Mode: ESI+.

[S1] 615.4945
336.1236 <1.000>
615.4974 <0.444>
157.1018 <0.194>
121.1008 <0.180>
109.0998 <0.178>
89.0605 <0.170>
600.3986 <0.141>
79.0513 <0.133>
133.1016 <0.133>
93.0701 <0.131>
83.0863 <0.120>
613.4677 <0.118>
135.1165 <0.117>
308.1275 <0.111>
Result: The ion is C39H67O5+. This scan alone may not settle the call. Eluted at 26.4 min.

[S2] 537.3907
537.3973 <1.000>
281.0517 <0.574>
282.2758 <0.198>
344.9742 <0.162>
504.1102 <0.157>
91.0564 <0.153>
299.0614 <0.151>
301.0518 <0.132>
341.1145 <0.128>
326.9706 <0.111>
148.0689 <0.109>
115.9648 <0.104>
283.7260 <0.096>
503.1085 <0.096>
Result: Not annotated. Eluted at 26.8 min.

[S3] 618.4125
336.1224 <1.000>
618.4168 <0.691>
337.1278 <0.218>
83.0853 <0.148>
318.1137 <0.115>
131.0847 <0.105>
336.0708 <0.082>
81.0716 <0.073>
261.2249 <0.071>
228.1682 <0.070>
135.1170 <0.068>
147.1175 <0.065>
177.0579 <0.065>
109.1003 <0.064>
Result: Small ions: 147.1175 C11H15+, 135.1170 C10H15+, 131.0847 C10H11+, 83.0853 C6H11+. Eluted at 26.9 min.

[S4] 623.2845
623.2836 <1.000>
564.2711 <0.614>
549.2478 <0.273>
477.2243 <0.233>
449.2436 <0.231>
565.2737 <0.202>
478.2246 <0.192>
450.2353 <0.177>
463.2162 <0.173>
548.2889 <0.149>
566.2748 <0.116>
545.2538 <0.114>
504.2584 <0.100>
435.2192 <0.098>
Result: Tentative composition C36H39N4O6+. Eluted at 27.2 min.
Annotated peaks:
- 623.2836 C36H39N4O6+ (precursor)
- 549.2478 C33H33N4O4+ (C3H6O2 lost)
- 548.2889 C35H38N3O3+ (CHNO3 lost)
- 545.2538 C34H33N4O3+ (C2H6O3 lost)
- 504.2584 C30H36N2O5+•
- 463.2162 C34H27N2+
- 450.2353 C26H32N3O4+
- 435.2192 C28H27N4O+

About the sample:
Sample origin: Nepenthes x ventrata
MS platform: Bruker Daltonics maXis series
Treatment: untreated (no prey)
Extract: polar (methanol buffer)
Material: pitcher tissue
Method: concentrated injection, positive mode
Time: 72 h
Data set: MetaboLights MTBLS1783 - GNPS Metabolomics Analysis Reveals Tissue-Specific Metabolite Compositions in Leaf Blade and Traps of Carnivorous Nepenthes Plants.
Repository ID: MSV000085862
